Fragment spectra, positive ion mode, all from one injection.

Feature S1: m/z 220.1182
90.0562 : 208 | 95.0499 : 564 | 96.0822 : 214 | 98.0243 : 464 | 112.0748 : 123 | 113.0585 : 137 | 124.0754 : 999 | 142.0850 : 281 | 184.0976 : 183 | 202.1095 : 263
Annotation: [M+H]+ of C9H17NO5, probably pantothenic acid, CC(C)(CO)C(O)C(=O)NCCC(=O)O. This scan alone may not settle the call. Retention 1.7 min.
Structure candidates for C9H17NO5 [M+H]+, most likely first: pantothenic acid, CC(C)(CO)C(O)C(=O)NCCC(=O)O, p=74% | 3-[(2,4-dihydroxy-4-methylpentanoyl)amino]propanoic acid, CC(C)(O)CC(O)C(=O)NCCC(=O)O, p=7% | 3-[(2,5-dihydroxy-4-methylpentanoyl)amino]propanoic acid, CC(CO)CC(O)C(=O)NCCC(=O)O, p=3% | none of these, p=16%
Fragment ions: 184.0976 = C9H14NO3+ | 124.0754 = C7H10NO+ | 112.0748 = C6H10NO+ | 98.0243 = C4H4NO2+ | 95.0499 = C6H7O+

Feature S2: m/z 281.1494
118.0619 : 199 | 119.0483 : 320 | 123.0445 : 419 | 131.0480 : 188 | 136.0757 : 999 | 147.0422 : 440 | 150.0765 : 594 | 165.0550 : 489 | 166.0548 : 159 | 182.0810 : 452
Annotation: C14H21N2O4+; most likely C14H20N2O4 as [M+H]+. No structure assigned. Retention 1.7 min.
Structure candidates for C14H20N2O4 [M+H]+, most likely first: 2-(5-aminopentanoylamino)-3-(4-hydroxyphenyl)propanoic acid, NCCCCC(=O)NC(Cc1ccc(O)cc1)C(=O)O, p=20% | 2-(4-aminopentanoylamino)-3-(4-hydroxyphenyl)propanoic acid, CC(N)CCC(=O)NC(Cc1ccc(O)cc1)C(=O)O, p=6% | 2-(butylcarbamoylamino)-3-(4-hydroxyphenyl)propanoic acid, CCCCNC(=O)NC(Cc1ccc(O)cc1)C(=O)O, p=4% | 2-(3-aminopentanoylamino)-3-(4-hydroxyphenyl)propanoic acid, CCC(N)CC(=O)NC(Cc1ccc(O)cc1)C(=O)O, p=4% | CC(C)(N)CC(=O)NC(Cc1ccc(O)cc1)C(=O)O, p=3% | none of these, p=63%
Fragment ions: 182.0810 = C9H12NO3+ | 165.0550 = C9H9O3+ | 150.0765 = C5H12NO4+ | 136.0757 = C8H10NO+ | 123.0445 = C7H7O2+ | 119.0483 = C8H7O+

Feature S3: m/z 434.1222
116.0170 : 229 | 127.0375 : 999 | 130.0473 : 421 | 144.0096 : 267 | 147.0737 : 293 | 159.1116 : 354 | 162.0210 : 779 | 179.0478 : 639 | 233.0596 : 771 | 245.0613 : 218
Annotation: Ion formula probably C16H24N3O9S+. Class: Carboxylic acids and derivatives. Retention 1.8 min.
Fragment ions: 245.0613 = C5H13N2O9+ | 179.0478 = C5H11N2O3S+ | 127.0375 = C4H5N3O2+• | 116.0170 = C4H6NOS+

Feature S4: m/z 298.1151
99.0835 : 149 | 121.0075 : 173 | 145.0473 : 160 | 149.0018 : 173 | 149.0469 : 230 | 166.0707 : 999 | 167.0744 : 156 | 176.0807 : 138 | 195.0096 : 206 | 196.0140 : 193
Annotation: Ion formula probably C11H16N5O5+. Class: Purine nucleosides. Retention 1.8 min.
Fragment ions: 176.0807 = C9H10N3O+ | 166.0707 = C5H12NO5+ | 149.0469 = C8H7NO2+•

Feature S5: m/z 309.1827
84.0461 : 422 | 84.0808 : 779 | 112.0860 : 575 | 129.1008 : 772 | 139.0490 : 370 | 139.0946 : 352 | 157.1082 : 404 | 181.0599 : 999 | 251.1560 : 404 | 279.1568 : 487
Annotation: Low-mass fragments fit 84.0808 C5H10N+. Possible markers: 84.0808 (lysine or pipecolate immonium). Retention 1.8 min.

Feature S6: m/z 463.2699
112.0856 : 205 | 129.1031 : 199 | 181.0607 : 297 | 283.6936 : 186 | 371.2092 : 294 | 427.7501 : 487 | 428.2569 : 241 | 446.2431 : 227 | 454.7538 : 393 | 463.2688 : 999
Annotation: Mass differences fit NH3 to 446.2431. Retention 1.8 min.

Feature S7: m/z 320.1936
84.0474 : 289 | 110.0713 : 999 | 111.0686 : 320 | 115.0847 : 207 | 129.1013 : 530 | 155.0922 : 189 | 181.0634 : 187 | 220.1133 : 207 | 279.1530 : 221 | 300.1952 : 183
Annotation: Low-mass fragments fit 155.0922 C6H11N4O+. Retention 1.9 min.

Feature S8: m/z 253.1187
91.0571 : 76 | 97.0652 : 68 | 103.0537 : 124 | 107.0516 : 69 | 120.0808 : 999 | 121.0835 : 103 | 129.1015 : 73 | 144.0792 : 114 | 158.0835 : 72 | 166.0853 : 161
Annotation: C12H17N2O4+; most likely C12H16N2O4 as [M+H]+. No structure assigned. Class: Carboxylic acids and derivatives. Retention 1.9 min.
Fragment ions: 166.0853 = C9H12NO2+ | 103.0537 = C8H7+ | 97.0652 = C6H9O+

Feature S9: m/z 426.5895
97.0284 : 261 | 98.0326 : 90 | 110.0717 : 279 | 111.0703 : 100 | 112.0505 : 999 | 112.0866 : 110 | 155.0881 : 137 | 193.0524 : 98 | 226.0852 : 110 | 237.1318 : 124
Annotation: No confident match or formula. Retention 1.9 min.

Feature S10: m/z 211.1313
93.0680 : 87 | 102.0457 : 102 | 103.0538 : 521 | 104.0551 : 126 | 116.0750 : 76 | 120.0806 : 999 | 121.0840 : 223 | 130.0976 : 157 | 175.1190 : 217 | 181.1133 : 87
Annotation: Unassigned. Retention 1.9 min.

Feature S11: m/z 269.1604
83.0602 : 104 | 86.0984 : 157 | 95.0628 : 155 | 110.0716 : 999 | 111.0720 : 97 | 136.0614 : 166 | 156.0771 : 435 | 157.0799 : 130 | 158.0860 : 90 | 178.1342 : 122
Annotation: C12H21N4O3+; most likely C12H20N4O3 as [M+H]+. No structure assigned. Retention 2.0 min.
Fragment ions: 178.1342 = C10H16N3+ | 156.0771 = C6H10N3O2+ | 110.0716 = C5H8N3+ | 83.0602 = C4H7N2+

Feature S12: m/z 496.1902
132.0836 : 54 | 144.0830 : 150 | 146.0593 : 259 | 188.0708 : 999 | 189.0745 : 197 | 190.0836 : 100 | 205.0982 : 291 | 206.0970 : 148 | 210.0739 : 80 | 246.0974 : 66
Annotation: C22H30N3O10+; most likely C22H29N3O10 as [M+H]+. No structure assigned. Class: Carboxylic acids and derivatives. Retention 2.4 min.
Fragment ions: 246.0974 = C10H16NO6+ | 206.0970 = C15H12N+ | 205.0982 = C11H13N2O2+ | 188.0708 = C11H10NO2+ | 146.0593 = C9H8NO+

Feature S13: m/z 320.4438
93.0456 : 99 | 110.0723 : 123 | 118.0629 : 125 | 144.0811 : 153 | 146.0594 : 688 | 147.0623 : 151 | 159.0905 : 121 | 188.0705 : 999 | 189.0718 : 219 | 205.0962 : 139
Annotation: Unknown. Retention 2.4 min.

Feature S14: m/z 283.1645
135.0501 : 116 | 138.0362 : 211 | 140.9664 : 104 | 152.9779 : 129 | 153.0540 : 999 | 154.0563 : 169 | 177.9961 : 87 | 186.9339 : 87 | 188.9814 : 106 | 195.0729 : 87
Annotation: C14H23N2O4+; most likely C14H22N2O4 as [M+H]+. No structure assigned. Retention 3.2 min.
Fragment ions: 153.0540 = C8H9O3+

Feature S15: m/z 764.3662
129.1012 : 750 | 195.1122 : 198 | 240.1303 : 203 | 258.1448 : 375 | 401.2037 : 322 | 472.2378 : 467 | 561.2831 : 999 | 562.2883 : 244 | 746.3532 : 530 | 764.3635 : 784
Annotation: [M+H]+ of C31H53N7O15; a weak lead is CC(=O)NC1C(O)OC(CO)C(O)C1OC(C)C(=O)NC(C)C(=O)NC(CCC(=O)NC(CCCCN)C(=O)NC(C)C(=O)NC(C)C(=O)O)C(=O)O or something close to it. Retention 3.4 min.
Structure candidates for C31H53N7O15 [M+H]+, most likely first: CC(=O)NC1C(O)OC(CO)C(O)C1OC(C)C(=O)NC(C)C(=O)NC(CCC(=O)NC(CCCCN)C(=O)NC(C)C(=O)NC(C)C(=O)O)C(=O)O, p=60% | none of these, p=40%
Fragment ions: 764.3635 = C31H54N7O15+ precursor | 746.3532 = C31H52N7O14+ | 240.1303 = C6H18N5O5+ | 195.1122 = C10H15N2O2+

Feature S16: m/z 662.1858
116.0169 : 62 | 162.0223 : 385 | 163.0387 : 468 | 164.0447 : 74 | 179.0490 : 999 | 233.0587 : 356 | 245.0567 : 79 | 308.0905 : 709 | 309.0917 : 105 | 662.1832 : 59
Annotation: C26H36N3O15S+; most likely C26H35N3O15S as [M+H]+. No structure assigned. Class: Carboxylic acids and derivatives. Retention 3.4 min.
Fragment ions: 662.1832 = C26H36N3O15S+ precursor | 245.0567 = C12H9N2O4+ | 163.0387 = C9H7O3+ | 162.0223 = C5H8NO3S+ | 116.0169 = C4H6NOS+

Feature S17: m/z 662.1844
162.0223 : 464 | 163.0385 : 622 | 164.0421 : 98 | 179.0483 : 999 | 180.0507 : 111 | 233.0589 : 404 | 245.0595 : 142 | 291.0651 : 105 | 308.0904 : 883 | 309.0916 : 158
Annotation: C26H36N3O15S+; most likely C26H35N3O15S as [M+H]+. No structure assigned. Class: Carboxylic acids and derivatives. Retention 3.4 min.
Fragment ions: 163.0385 = C9H7O3+ | 162.0223 = C5H8NO3S+

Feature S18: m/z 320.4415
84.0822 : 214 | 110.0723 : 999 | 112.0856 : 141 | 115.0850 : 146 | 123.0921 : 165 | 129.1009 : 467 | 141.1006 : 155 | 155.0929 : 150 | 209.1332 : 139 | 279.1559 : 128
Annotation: Not annotated. Retention 3.4 min.

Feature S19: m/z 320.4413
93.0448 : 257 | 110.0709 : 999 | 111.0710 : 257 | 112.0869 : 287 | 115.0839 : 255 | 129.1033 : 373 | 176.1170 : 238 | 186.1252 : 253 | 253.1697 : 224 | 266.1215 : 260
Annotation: Low-mass fragments fit 110.0709 C5H8N3+, 93.0448 C5H5N2+. Possible markers: 110.0709 (histidine immonium). Retention 3.5 min.

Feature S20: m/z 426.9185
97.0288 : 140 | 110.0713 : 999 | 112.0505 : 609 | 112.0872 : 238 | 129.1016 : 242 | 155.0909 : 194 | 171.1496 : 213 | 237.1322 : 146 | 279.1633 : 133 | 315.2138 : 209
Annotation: Low-mass fragments fit 171.1496 C9H19N2O+, 97.0288 C5H5O2+. Retention 3.5 min.

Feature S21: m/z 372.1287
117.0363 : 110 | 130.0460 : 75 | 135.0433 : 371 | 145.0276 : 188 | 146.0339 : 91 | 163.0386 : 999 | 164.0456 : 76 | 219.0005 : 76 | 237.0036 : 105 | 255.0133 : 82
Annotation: C16H22NO9+; most likely C16H18O9 as [M+NH4]+. No structure assigned. Class: Cinnamic acids and derivatives. Retention 3.6 min.
Structure candidates for C16H18O9 [M+NH4]+, most likely first: Chlorogenic Acid, O=C(C=Cc1ccc(O)c(O)c1)OC1CC(O)(C(=O)O)CC(O)C1O, p=11% | O=C(C=Cc1ccc(O)c(O)c1)OC1CC(O)CC(O)(C(=O)O)C1O, p=7% | O=COC1(O)CC(O)C(O)C(OC(=O)C=Cc2ccc(O)c(O)c2)C1, p=5% | none of these, p=77%
Fragment ions: 255.0133 = C10H7O8+ | 163.0386 = C9H7O3+ | 145.0276 = C9H5O2+ | 135.0433 = C8H7O2+

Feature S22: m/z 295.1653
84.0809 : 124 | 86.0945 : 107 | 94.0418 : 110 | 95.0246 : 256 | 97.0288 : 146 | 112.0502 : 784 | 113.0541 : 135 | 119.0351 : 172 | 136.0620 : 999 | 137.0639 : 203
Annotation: Ion formula probably C15H23N2O4+. This scan alone may not settle the call. Retention 3.6 min.

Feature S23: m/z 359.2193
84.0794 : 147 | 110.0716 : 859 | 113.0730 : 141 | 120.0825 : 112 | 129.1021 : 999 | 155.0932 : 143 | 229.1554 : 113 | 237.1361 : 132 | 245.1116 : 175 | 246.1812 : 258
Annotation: No confident match or formula. Retention 3.7 min.

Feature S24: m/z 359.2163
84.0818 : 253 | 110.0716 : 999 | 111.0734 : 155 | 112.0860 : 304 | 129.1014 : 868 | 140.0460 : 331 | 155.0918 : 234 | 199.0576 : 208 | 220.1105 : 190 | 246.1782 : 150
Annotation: Low-mass fragments fit 84.0818 C5H10N+. Possible markers: 84.0818 (lysine or pipecolate immonium). Retention 3.7 min.

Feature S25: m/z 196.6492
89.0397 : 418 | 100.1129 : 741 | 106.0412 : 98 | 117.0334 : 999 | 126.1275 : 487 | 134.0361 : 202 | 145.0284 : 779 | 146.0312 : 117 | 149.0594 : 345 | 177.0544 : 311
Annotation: No confident match or formula. Retention 3.8 min.

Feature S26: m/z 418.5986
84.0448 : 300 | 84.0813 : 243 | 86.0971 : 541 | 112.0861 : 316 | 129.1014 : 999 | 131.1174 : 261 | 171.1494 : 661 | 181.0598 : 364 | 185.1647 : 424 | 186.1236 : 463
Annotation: Low-mass fragments fit 86.0971 C5H12N+, 84.0813 C5H10N+, 84.0448 C4H6NO+. Possible markers: 86.0971 (leucine or isoleucine immonium), 84.0813 (lysine or pipecolate immonium), 84.0448 (glutamate or glutamine fragment). Retention 3.8 min.

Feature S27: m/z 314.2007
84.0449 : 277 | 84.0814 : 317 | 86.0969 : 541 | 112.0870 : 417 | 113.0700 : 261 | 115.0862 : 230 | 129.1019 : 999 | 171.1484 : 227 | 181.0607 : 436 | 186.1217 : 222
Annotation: Low-mass fragments fit 115.0862 C5H11N2O+, 86.0969 C5H12N+, 84.0814 C5H10N+, 84.0449 C4H6NO+. Possible markers: 86.0969 (leucine or isoleucine immonium), 84.0814 (lysine or pipecolate immonium), 84.0449 (glutamate or glutamine fragment). Retention 3.8 min.

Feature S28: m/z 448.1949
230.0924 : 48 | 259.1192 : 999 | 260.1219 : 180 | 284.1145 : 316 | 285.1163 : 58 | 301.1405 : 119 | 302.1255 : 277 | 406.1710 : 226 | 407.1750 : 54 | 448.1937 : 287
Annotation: Tentatively NC1=NC2NCC(CNc3ccc(C(=O)NC(CCC(=O)O)C(=O)O)cc3)NC2C(=O)N1 (C19H25N7O6, [M+H]+). Class: Carboxylic acids and derivatives. Retention 4.0 min.
Structure candidates for C19H25N7O6 [M+H]+, most likely first: NC1=NC2NCC(CNc3ccc(C(=O)NC(CCC(=O)O)C(=O)O)cc3)NC2C(=O)N1, p=58% | none of these, p=42%
Fragment ions: 448.1937 = C19H26N7O6+ precursor | 406.1710 = C18H24N5O6+ | 302.1255 = C14H16N5O3+ | 230.0924 = C12H12N3O2+

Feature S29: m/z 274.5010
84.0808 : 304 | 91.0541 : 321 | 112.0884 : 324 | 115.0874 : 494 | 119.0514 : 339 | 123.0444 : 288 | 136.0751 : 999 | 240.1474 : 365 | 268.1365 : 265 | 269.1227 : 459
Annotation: No annotation. Retention 4.1 min.

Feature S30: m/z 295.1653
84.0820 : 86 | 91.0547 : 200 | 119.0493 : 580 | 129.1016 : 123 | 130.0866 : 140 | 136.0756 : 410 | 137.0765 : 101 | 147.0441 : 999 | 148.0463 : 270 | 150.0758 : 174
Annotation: Ion formula probably C15H23N2O4+. Retention 4.1 min.
Fragment ions: 150.0758 = C5H12NO4+ | 147.0441 = C9H7O2+ | 136.0756 = C8H10NO+ | 130.0866 = C6H12NO2+ | 119.0493 = C8H7O+ | 91.0547 = C7H7+

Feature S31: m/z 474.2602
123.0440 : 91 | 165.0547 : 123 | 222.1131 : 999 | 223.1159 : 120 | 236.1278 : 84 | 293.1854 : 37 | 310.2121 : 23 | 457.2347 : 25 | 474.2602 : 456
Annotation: [M+H]+ of C25H35N3O6, probably Di-dihydrocaffeoyl spermidine, O=C(CCc1ccc(O)c(O)c1)NCCCCNCCCNC(=O)CCc1ccc(O)c(O)c1. Retention 4.4 min.
Structure candidates for C25H35N3O6 [M+H]+, most likely first: Di-dihydrocaffeoyl spermidine, O=C(CCc1ccc(O)c(O)c1)NCCCCNCCCNC(=O)CCc1ccc(O)c(O)c1, p=81% | NCCCCN(CCCNC(=O)CCc1ccc(O)c(O)c1)C(=O)CCc1ccc(O)c(O)c1, p=6% | NCCCNCCCCN(C(=O)CCc1ccc(O)c(O)c1)C(=O)CCc1ccc(O)c(O)c1, p=3% | NCCCN(CCCCNC(=O)CCc1ccc(O)c(O)c1)C(=O)CCc1ccc(O)c(O)c1, p=3% | none of these, p=7%
Fragment ions: 474.2602 = C25H36N3O6+ precursor | 236.1278 = C13H18NO3+ from *CCCCNC(=O)CCc1ccc(O)c(O)c1 | 222.1131 = C12H16NO3+ from *CCCNC(=O)CCc1ccc(O)c(O)c1 | 165.0547 = C9H9O3+ from *C(=O)CCc1ccc(O)c(O)c1 | 123.0440 = C7H7O2+ from *Cc1ccc(O)c(O)c1

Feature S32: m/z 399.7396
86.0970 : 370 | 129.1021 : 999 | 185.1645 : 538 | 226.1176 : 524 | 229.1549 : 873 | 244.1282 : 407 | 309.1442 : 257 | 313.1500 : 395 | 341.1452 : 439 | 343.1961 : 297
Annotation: Low-mass fragments fit 86.0970 C5H12N+. Possible markers: 86.0970 (leucine or isoleucine immonium). Retention 4.4 min.

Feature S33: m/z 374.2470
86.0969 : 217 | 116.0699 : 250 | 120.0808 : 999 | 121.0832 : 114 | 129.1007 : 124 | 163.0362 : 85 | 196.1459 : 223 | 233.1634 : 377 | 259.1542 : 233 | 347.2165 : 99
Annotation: Low-mass fragments fit 116.0699 C5H10NO2+, 86.0969 C5H12N+. Possible markers: 86.0969 (leucine or isoleucine immonium). Retention 4.6 min.

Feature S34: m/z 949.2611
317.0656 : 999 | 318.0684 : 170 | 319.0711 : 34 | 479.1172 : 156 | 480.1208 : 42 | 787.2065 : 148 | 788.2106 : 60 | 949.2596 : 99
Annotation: [M]+ of C43H49O24; a weak lead is COc1cc(-c2[o+]c3cc(O)cc(OC4OC(CO)C(O)C(O)C4O)c3cc2OC2OC(COC3OC(C)C(OC(=O)C=Cc4ccc(O)c(O)c4)C(O)C3O)C(O)C(O)C2O)cc(O)c1O or something close to it. Class: Flavonoids. Retention 4.7 min.
Structure candidates for C43H49O24 [M]+, most likely first: COc1cc(-c2[o+]c3cc(O)cc(OC4OC(CO)C(O)C(O)C4O)c3cc2OC2OC(COC3OC(C)C(OC(=O)C=Cc4ccc(O)c(O)c4)C(O)C3O)C(O)C(O)C2O)cc(O)c1O, p=38% | COc1cc(-c2[o+]c3cc(O)cc(OC4OC(CO)C(O)C(O)C4O)c3cc2OC2OC(COC3OC(C)C(O)C(O)C3O)C(O)C(OC(=O)C=Cc3ccc(O)c(O)c3)C2O)cc(O)c1O, p=6% | none of these, p=56%
Fragment ions: 949.2596 = C43H49O24+ precursor | 787.2065 = C37H39O19+ | 479.1172 = C22H23O12+ | 317.0656 = C16H13O7+

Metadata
Source: Solanum tuberosum
Mass spectrometer: maXis Impact
This injection: flesh color: Purple; treatment: Baked; material: potato tuber; strain: All Blue; method: C18 reversed-phase, positive polarity, maXis Impact
Title: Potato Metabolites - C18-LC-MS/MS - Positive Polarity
